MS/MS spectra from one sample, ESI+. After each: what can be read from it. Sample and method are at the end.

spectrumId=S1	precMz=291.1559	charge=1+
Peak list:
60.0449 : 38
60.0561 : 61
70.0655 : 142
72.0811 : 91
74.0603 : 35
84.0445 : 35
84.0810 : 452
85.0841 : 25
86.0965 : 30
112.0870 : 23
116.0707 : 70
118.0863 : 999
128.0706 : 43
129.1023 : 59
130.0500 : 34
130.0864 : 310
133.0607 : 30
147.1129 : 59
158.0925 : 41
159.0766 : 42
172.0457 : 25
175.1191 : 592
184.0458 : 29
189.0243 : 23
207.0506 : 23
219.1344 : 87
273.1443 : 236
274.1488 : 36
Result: Small ions: 147.1129 C6H15N2O2+, 118.0863 C5H12NO2+, 116.0707 C5H10NO2+, 84.0810 C5H10N+, 72.0811 C4H10N+, 70.0655 C4H8N+. Elutes at 15 s.

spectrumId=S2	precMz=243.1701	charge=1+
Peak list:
70.0655 : 445 C4H8N+
72.0811 : 91 C4H10N+
83.0606 : 39
84.0446 : 62 C4H6NO+
84.0810 : 999 C5H10N+
86.0966 : 51 C5H12N+
100.0757 : 47 C5H10NO+
101.1074 : 115 C5H13N2+
110.0714 : 101
112.0506 : 941
116.0707 : 189 C5H10NO2+
129.1023 : 174 C6H13N2O+
130.0499 : 44 C5H8NO3+
130.0864 : 73 C6H12NO2+
147.0766 : 110 C5H11N2O3+ (C7H12 lost)
147.1129 : 106 C6H15N2O2+ (C6H8O lost)
152.0707 : 48
156.0769 : 35
180.1012 : 56 C10H14NO2+ (C2H9NO lost)
203.0530 : 46
209.0923 : 45
209.1285 : 44 C11H17N2O2+ (CH6O lost)
226.0688 : 63
226.1193 : 101
226.1545 : 58
227.1029 : 114
227.1382 : 55 C11H19N2O3+ (CH4 lost)
243.1693 : 328 precursor
Result: Tentative composition C12H23N2O3+. Another ion of the same compound would help confirm this. Estimated probability 0.82. Elutes at 17 s.

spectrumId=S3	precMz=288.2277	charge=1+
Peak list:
60.0561 : 162
60.0813 : 95 C3H10N+
70.0655 : 999 C4H8N+
72.0811 : 742 C4H10N+
84.0446 : 96 C4H6NO+
84.0810 : 522 C5H10N+
86.0966 : 166 C5H12N+
100.0758 : 710 C5H10NO+
110.0714 : 251 C5H8N3+
112.0870 : 106 C5H10N3+
114.0662 : 119 C4H8N3O+
115.0867 : 91 C5H11N2O+
116.0707 : 361 C5H10NO2+
129.1024 : 161 C6H13N2O+
130.0864 : 234 C6H12NO2+
156.0768 : 95 C6H10N3O2+
158.0926 : 122 C6H12N3O2+
171.1494 : 588 C9H19N2O+
172.1530 : 84
174.0874 : 163 C6H12N3O3+
175.1192 : 405
189.1599 : 309 C9H21N2O2+ (C5H9NO lost)
229.1306 : 118
229.1544 : 791 C11H21N2O3+ (C3H9N lost)
230.1582 : 98
271.1383 : 91
271.1763 : 83
288.2283 : 928 precursor
Result: Tentative composition C14H30N3O3+. Estimated probability 0.58. Elutes at 17 s.

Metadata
Organism: Mus musculus
Instrument: QExactive
Sample metadata: material: feces; time: 2 weeks; strain: DBA/2J
Dataset: Mouse Paroxetine administration
Tags: fecal metabolome, paroxetine, mouse
MassIVE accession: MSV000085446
